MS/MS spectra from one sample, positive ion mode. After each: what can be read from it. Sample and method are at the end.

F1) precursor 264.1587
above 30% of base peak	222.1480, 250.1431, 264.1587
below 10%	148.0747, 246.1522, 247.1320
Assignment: Ion C15H22NO3+, likely [M+H]+ of C15H21NO3; structure open. It comes off at 7.4 min.
Assigned peaks: m/z 264.1587 precursor; m/z 250.1431 C14H20NO3+ (CH2 lost); m/z 247.1320 C15H19O3+ (NH3 lost); m/z 222.1480 C13H20NO2+ (C2H2O lost); m/z 148.0747 C9H10NO+

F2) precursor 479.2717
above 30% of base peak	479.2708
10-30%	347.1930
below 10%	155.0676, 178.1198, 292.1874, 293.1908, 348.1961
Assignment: Ion C23H40N2NaO7+, likely [M+Na]+ of C23H40N2O7; structure open. It comes off at 9.5 min.
Assigned peaks: m/z 479.2708 precursor; m/z 347.1930 C17H28N2NaO4+; m/z 292.1874 C15H27NNaO3+; m/z 178.1198 C9H17NNaO+; m/z 155.0676 C6H12NaO3+

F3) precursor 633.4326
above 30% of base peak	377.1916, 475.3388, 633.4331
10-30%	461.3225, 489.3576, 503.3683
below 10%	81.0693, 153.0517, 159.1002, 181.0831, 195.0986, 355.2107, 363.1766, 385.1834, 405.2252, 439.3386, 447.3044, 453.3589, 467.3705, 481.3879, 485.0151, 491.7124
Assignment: Best ion formula, uncertain: C35H62NaO8+. It comes off at 11.4 min.
Assigned peaks: m/z 633.4331 precursor; m/z 503.3683 C29H52NaO5+; m/z 481.3879 C29H53O5+; m/z 467.3705 C28H51O5+; m/z 461.3225 C26H46NaO5+; m/z 439.3386 C24H48NaO5+; m/z 385.1834 C19H29O8+; m/z 377.1916 C19H30NaO6+; m/z 363.1766 C18H28NaO6+; m/z 355.2107 C19H31O6+; m/z 195.0986 C9H16NaO3+; m/z 181.0831 C8H14NaO3+; m/z 159.1002 C8H15O3+; m/z 153.0517 C6H10NaO3+; m/z 81.0693 C6H9+

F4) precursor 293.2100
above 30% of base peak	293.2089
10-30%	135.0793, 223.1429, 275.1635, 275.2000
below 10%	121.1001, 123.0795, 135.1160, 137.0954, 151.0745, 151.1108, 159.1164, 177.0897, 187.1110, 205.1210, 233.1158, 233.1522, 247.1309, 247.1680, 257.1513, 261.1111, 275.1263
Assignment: Best ion formula, uncertain: C18H29O3+. It comes off at 7.3 min.
Assigned peaks: m/z 293.2089 precursor; m/z 275.2000 C18H27O2+ (H2O lost); m/z 247.1680 C16H23O2+ (C2H6O lost); m/z 233.1522 C15H21O2+ (C3H8O lost); m/z 205.1210 C13H17O2+ (C5H12O lost); m/z 177.0897 C11H13O2+; m/z 159.1164 C12H15+; m/z 151.1108 C10H15O+; m/z 151.0745 C9H11O2+; m/z 137.0954 C9H13O+; m/z 135.1160 C10H15+; m/z 135.0793 C9H11O+; m/z 123.0795 C8H11O+; m/z 121.1001 C9H13+

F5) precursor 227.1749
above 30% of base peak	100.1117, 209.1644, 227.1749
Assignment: [M+H]+ of C12H22N2O2; best candidate, uncertain: 1,8-diazacyclotetradecane-2,7-dione, O=C1CCCCC(=O)NCCCCCCN1. It comes off at 11.4 min.
Assigned peaks: m/z 227.1749 precursor; m/z 209.1644 C12H21N2O+ (H2O lost); m/z 100.1117 C6H14N+
Candidates for C12H22N2O2 [M+H]+, with the chance of each: 1,8-diazacyclotetradecane-2,7-dione, O=C1CCCCC(=O)NCCCCCCN1 65%; none of these 35%

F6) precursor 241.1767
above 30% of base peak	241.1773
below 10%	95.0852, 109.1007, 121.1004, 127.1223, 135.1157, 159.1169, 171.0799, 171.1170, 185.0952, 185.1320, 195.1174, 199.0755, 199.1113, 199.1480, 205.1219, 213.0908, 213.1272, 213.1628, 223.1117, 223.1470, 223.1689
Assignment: The ion is C12H26NaO3+. This ion alone may not settle the call. It comes off at 8.9 min.

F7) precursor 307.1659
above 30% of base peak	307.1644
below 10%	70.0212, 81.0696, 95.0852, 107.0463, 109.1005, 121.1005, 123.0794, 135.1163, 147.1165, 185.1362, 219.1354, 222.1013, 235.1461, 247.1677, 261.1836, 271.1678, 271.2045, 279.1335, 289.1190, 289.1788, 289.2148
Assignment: Precursor loses C2H4 to 279.1335. Small ions: 147.1165 C11H15+, 135.1163 C10H15+, 121.1005 C9H13+, 109.1005 C8H13+, 95.0852 C7H11+, 81.0696 C6H9+. Formula: undetermined. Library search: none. It comes off at 9.1 min.

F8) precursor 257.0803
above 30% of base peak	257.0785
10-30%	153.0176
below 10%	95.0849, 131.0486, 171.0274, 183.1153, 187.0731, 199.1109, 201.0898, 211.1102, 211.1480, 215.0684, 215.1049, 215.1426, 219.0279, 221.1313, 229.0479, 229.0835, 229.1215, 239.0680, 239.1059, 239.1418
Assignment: Ion C15H13O4+, likely [M+H]+ of C15H12O4; structure open. It comes off at 7.8 min.

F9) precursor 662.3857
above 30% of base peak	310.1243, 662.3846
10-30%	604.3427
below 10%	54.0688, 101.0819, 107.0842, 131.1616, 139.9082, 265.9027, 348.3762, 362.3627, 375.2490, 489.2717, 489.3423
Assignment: Ion C34H57NNaO10+, likely [M+Na]+ of C34H57NO10; structure open. It comes off at 9.5 min.
Assigned peaks: m/z 662.3846 precursor; m/z 604.3427 C31H51NNaO9+ (C3H6O lost); m/z 375.2490 C21H36NaO4+; m/z 310.1243 C13H21NNaO6+; m/z 107.0842 C8H11+

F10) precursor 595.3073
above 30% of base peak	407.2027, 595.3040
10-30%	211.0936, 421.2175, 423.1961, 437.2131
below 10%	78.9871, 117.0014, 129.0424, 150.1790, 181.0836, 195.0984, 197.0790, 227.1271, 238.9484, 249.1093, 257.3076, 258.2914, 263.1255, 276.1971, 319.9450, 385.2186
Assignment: Best ion formula, uncertain: C29H48NaO11+. It comes off at 8.7 min.
Assigned peaks: m/z 595.3040 precursor; m/z 437.2131 C21H34NaO8+; m/z 423.1961 C20H32NaO8+; m/z 421.2175 C21H34NaO7+; m/z 407.2027 C20H32NaO7+; m/z 385.2186 C18H34NaO7+; m/z 249.1093 C12H18NaO4+; m/z 227.1271 C12H19O4+; m/z 211.0936 C9H16NaO4+; m/z 195.0984 C9H16NaO3+; m/z 181.0836 C8H14NaO3+

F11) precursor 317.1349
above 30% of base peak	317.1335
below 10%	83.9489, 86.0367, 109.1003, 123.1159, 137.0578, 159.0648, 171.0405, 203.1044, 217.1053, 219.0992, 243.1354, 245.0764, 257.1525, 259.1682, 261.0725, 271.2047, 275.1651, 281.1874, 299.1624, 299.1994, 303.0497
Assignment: Best ion formula, uncertain: C16H22NaO5+. This spectrum alone may not be enough to confirm it. It comes off at 8.1 min.

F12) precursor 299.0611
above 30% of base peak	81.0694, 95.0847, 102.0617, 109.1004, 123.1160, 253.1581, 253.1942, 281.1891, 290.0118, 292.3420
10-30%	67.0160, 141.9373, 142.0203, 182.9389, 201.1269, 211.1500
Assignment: Best ion formula, uncertain: C9H15O11+. Possibly formed in the source. It comes off at 10.2 min.

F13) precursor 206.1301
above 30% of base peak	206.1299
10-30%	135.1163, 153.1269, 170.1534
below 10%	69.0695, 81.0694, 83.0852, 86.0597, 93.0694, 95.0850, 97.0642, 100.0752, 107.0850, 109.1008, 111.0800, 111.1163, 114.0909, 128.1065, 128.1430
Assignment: Best ion formula, uncertain: C10H21ClNO+. It comes off at 7.4 min.
Assigned peaks: m/z 206.1299 precursor; m/z 170.1534 C10H20NO+ (HCl lost); m/z 128.1430 C8H18N+ (C2H3ClO lost); m/z 128.1065 C7H14NO+ (C3H7Cl lost); m/z 114.0909 C6H12NO+ (C4H9Cl lost); m/z 111.1163 C8H15+ (C2H6ClNO lost); m/z 111.0800 C7H11O+ (C3H10ClN lost); m/z 109.1008 C8H13+ (C2H8ClNO lost); m/z 107.0850 C8H11+ (C2H10ClNO lost); m/z 100.0752 C5H10NO+; m/z 97.0642 C6H9O+; m/z 95.0850 C7H11+; m/z 93.0694 C7H9+; m/z 86.0597 C4H8NO+; m/z 83.0852 C6H11+; m/z 81.0694 C6H9+; m/z 69.0695 C5H9+

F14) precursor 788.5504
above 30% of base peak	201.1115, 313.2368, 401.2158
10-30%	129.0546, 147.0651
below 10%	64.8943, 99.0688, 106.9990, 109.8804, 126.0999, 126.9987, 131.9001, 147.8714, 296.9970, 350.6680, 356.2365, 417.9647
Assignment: Ion C42H78NO12+, likely [M+NH4]+ of C42H74O12; structure open. This scan alone may not settle the call. It comes off at 11.4 min.
Assigned peaks: m/z 401.2158 C20H33O8+; m/z 356.2365 C26H30N+; m/z 313.2368 C18H33O4+; m/z 201.1115 C10H17O4+; m/z 147.0651 C6H11O4+; m/z 129.0546 C6H9O3+

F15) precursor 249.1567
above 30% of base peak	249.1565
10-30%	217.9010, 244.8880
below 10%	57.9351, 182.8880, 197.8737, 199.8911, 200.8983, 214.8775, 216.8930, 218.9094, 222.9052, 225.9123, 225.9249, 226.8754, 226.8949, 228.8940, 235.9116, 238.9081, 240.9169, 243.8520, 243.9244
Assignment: The ion is C12H22N2NaO2+. This ion alone may not settle the call. It comes off at 13.9 min.

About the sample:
Source given for the study: environmental samples
Acquired on: LTQ Orbitrap Elite
Study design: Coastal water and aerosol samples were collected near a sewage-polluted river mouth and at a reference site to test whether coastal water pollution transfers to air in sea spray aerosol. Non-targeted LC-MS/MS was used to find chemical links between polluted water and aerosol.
Material: sea spray aerosol on filter
Dataset: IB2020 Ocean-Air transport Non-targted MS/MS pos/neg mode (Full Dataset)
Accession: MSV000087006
